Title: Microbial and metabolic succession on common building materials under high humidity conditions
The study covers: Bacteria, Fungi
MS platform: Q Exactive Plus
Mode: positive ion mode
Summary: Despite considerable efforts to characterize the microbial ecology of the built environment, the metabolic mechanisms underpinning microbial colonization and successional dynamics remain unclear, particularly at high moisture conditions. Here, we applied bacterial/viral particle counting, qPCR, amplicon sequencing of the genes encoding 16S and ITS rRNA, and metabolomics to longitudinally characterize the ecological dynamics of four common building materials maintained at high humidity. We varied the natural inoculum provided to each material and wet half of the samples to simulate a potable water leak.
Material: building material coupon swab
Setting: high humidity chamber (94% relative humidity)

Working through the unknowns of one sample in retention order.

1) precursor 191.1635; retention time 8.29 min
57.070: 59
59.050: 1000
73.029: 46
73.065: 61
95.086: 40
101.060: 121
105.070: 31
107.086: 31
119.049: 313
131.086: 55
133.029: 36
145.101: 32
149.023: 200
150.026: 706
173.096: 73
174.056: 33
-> Best ion formula, uncertain: C10H23O3+.

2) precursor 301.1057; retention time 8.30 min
72.079: 57
81.070: 71 [C6H9+]
87.904: 74
95.049: 304 [C6H7O+]
106.030: 66
114.092: 75
115.075: 70 [C6H11O2+ (C11H6O3 lost)]
123.044: 385 [C7H7O2+ (C10H10O3 lost)]
124.052: 1000 [C7H8O2+•]
149.059: 136 [C9H9O2+ (C8H8O3 lost)]
177.054: 333 [C10H9O3+ (C7H8O2 lost)]
223.076: 147 [C15H11O2+ (C2H6O3 lost)]
241.086: 131 [C15H13O3+ (C2H4O2 lost)]
251.072: 82
269.080: 167 [C16H13O4+ (CH4O lost)]
283.095: 520 [C17H15O4+ (H2O lost)]
301.108: 272 [precursor]
-> C17H17O5+; most likely C17H16O5 as [M+H]+. No structure assigned.
Ranked candidates for C17H16O5 [M+H]+: COc1cc(C=C(C=O)Oc2ccccc2OC)ccc1O: 0.42; 2,3-bis(4-hydroxy-3-methoxyphenyl)prop-2-enal, COc1cc(C=C(C=O)c2ccc(O)c(OC)c2)ccc1O: 0.03; other: 0.55

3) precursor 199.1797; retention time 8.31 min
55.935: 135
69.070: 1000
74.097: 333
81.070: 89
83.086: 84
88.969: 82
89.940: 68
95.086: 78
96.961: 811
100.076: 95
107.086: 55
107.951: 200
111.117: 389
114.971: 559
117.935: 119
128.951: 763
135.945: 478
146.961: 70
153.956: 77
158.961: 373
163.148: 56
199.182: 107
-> Best ion formula, uncertain: C11H23N2O+. This ion alone may not settle the call. Much of the strong signal is not assigned to this ion.

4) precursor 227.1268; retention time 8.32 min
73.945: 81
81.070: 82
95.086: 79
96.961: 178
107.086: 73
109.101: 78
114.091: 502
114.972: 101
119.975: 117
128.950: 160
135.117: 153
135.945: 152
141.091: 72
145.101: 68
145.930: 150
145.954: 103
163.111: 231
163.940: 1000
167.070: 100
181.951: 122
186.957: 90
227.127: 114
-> Best ion formula, uncertain: C12H19O4+. Much of the strong signal is not assigned to this ion.

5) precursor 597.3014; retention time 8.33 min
55.055: 55 [C4H7+]
67.055: 226 [C5H7+]
69.070: 153 [C5H9+]
79.055: 58 [C6H7+]
81.070: 371 [C6H9+]
95.086: 289 [C7H11+]
97.101: 76 [C7H13+]
98.985: 43 [H4O4P+]
109.101: 160 [C8H13+]
147.044: 152 [C9H7O2+]
148.047: 53
167.071: 46 [C9H11O3+]
175.147: 45 [C13H19+]
181.049: 61 [C9H9O4+]
191.071: 79 [C11H11O3+]
263.236: 61 [C18H31O+]
288.059: 52
337.272: 1000 [C21H37O3+]
338.276: 65
347.950: 50
351.018: 43
398.195: 43
-> Likely the lipid LPI 18:2 (C27H49O12P, [M+H]+).

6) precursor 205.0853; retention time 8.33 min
57.070: 109 [C4H9+ (C8H4O3 lost)]
87.044: 177 [C4H7O2+ (C8H6O lost)]
101.060: 40
109.102: 38
145.064: 80 [C10H9O+ (C2H4O2 lost)]
149.023: 1000 [C8H5O3+ (C4H8 lost)]
150.027: 44
163.940: 123
173.060: 42 [C11H9O2+ (CH4O lost)]
-> Tentatively Monobutyl phthalate, CCCCOC(=O)c1ccccc1C(=O)O (C12H14O4, [M+H-H2O]+).
Ranked candidates for C12H14O4 [M+H-H2O]+: Monobutyl phthalate, CCCCOC(=O)c1ccccc1C(=O)O: 0.65; other: 0.35

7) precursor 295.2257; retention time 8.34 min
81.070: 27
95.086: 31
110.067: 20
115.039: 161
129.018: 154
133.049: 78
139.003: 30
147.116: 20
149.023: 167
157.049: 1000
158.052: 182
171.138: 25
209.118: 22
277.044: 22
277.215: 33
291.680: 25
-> The ion is C18H31O3+. A better scan would help confirm this. Much of the strong signal is not assigned to this ion.

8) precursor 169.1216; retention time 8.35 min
67.055: 105 [C5H7+ (C5H10O2 lost)]
70.958: 47
81.070: 299 [C6H9+ (C4H8O2 lost)]
89.060: 41
93.070: 430 [C7H9+ (C3H8O2 lost)]
95.086: 133 [C7H11+ (C3H6O2 lost)]
96.961: 344
105.070: 97 [C8H9+ (C2H8O2 lost)]
107.086: 533 [C8H11+ (C2H6O2 lost)]
109.065: 338 [C7H9O+ (C3H8O lost)]
109.101: 217 [C8H13+ (C2H4O2 lost)]
111.044: 41 [C6H7O2+ (C4H10 lost)]
111.081: 128 [C7H11O+ (C3H6O lost)]
114.972: 228
123.080: 174 [C8H11O+ (C2H6O lost)]
123.117: 328 [C9H15+ (CH2O2 lost)]
128.951: 1000
133.101: 338 [C10H13+ (2 H2O lost)]
146.961: 96
151.075: 46
151.111: 147 [C10H15O+ (H2O lost)]
169.122: 55 [precursor]
-> C10H17O2+; most likely C10H16O2 as [M+H]+. No structure assigned.

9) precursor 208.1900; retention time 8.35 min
57.070: 41 [C4H9+ (C6H17NO3 lost)]
59.050: 600 [C3H7O+ (C7H19NO2 lost)]
73.029: 24
73.065: 1000 [C4H9O+ (C6H17NO2 lost)]
74.069: 159
74.097: 26
84.960: 241
93.070: 27
97.065: 23
101.060: 36
107.086: 34
121.065: 115
125.986: 43
149.060: 187
151.075: 29
151.112: 37
153.091: 26
163.148: 25
173.133: 24
177.054: 83
191.071: 37
191.143: 43
-> Best ion formula, uncertain: C10H26NO3+.

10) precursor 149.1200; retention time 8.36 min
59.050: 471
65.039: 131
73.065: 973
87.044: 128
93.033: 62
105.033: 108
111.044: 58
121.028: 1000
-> Formula: undetermined. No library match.

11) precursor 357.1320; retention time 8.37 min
75.026: 120
113.936: 95
118.077: 112 [C9H10+•]
137.059: 1000 [C8H9O2+]
161.059: 262 [C10H9O2+ (C10H12O4 lost)]
161.096: 833 [C11H13O+ (C9H8O5 lost)]
165.055: 289 [C9H9O3+ (C11H12O3 lost)]
176.119: 126 [C12H16O+•]
177.091: 412 [C11H13O2+ (C9H8O4 lost)]
203.070: 107 [C12H11O3+ (C8H10O3 lost)]
247.076: 293 [C17H11O2+ (C3H10O4 lost)]
249.184: 719
250.188: 112
261.091: 339 [C18H13O2+ (C2H8O4 lost)]
277.085: 271 [C18H13O3+ (C2H8O3 lost)]
279.102: 311 [C18H15O3+ (C2H6O3 lost)]
289.086: 426 [C19H13O3+ (CH8O3 lost)]
296.295: 414
307.094: 711 [C19H15O4+ (CH6O2 lost)]
308.101: 107
321.110: 131 [C20H17O4+ (2 H2O lost)]
339.122: 124 [C20H19O5+ (H2O lost)]
-> C20H21O6+; most likely C20H20O6 as [M+H]+. No structure assigned.
Ranked candidates for C20H20O6 [M+H]+: Balanophonin, COc1cc(C2Oc3c(OC)cc(C=CC=O)cc3C2CO)ccc1O: 0.22; Acutissimalignan b, COc1cc(C=C2C(=O)OCC2Cc2ccc(O)c(OC)c2)ccc1O: 0.04; Conidendrin, COc1cc(C2c3cc(O)c(OC)cc3CC3C(=O)OCC32)ccc1O: 0.03; COc1cc2c(cc1O)-c1c(OC)cc(C=CC=O)cc1C(CO)C2O: 0.03; other: 0.68

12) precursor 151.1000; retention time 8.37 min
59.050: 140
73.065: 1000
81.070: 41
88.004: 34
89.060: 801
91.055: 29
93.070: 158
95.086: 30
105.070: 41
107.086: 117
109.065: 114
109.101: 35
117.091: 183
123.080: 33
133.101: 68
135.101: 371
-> By mass alone: 107.086 C8H11+, 93.070 C7H9+. Formula: undetermined. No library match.

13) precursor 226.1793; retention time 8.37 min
67.055: 97 [C5H7+ (C8H17NO2 lost)]
81.070: 200 [C6H9+ (C7H15NO2 lost)]
83.086: 145 [C6H11+ (C7H13NO2 lost)]
93.070: 97 [C7H9+ (C6H15NO2 lost)]
95.086: 132 [C7H11+ (C6H13NO2 lost)]
97.101: 134 [C7H13+ (C6H11NO2 lost)]
99.969: 190
106.065: 195 [C7H8N+ (C6H16O2 lost)]
107.086: 166 [C8H11+ (C5H13NO2 lost)]
114.091: 255 [C6H12NO+ (C7H12O lost)]
117.980: 330
121.101: 147 [C9H13+ (C4H11NO2 lost)]
132.044: 1000
133.048: 287
135.117: 91 [C10H15+ (C3H9NO2 lost)]
143.959: 308
161.969: 174
163.148: 327 [C12H19+ (CH5NO2 lost)]
180.174: 580 [C12H22N+ (CH2O2 lost)]
181.159: 109 [C12H21O+ (CH3NO lost)]
208.170: 185 [C13H22NO+ (H2O lost)]
226.180: 341 [precursor]
-> The ion is C13H24NO2+.

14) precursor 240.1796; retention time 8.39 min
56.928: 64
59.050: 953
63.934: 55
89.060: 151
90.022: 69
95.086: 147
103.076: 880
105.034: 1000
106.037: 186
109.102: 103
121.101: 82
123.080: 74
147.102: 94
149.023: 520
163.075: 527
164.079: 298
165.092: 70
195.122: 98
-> The ion is C10H26NO5+.

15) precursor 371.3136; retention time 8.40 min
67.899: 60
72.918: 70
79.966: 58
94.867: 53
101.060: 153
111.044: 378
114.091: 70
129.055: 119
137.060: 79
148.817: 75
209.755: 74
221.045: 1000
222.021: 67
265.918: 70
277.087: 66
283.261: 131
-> The ion is C22H43O4+. A better scan would help confirm this. Much of the strong signal is not assigned to this ion.
